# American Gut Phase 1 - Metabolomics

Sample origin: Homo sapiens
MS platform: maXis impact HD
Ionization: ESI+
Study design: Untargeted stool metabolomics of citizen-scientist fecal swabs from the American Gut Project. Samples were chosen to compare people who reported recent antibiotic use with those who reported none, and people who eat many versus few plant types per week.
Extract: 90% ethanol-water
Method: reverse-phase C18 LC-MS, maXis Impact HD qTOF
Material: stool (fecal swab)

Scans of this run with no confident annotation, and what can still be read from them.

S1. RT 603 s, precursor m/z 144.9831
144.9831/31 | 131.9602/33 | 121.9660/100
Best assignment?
Reads as inorganic or metal-containing ion. Estimated probability 0.80.

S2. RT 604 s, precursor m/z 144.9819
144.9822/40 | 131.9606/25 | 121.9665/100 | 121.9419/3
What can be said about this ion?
Reads as inorganic or metal-containing ion. Estimated probability 0.80.

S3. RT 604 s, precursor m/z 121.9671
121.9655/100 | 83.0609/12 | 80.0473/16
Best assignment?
Reads as inorganic or metal-containing ion. This scan alone may not settle the call. Estimated probability 0.60.

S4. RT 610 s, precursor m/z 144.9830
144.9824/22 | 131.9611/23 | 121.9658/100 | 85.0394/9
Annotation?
Reads as inorganic or metal-containing ion. Estimated probability 0.80.

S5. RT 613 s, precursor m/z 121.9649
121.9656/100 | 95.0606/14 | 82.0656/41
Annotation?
Reads as inorganic or metal-containing ion. This scan alone may not settle the call. Estimated probability 0.65.

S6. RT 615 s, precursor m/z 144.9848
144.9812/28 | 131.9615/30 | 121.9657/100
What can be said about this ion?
Reads as inorganic or metal-containing ion. This scan alone may not settle the call. Estimated probability 0.78.

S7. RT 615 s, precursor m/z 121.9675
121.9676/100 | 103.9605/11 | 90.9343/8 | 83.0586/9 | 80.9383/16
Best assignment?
Reads as inorganic or metal-containing ion. Estimated probability 0.80.

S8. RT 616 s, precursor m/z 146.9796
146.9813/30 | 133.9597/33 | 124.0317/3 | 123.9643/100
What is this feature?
Reads as inorganic or metal-containing ion. Estimated probability 0.80.
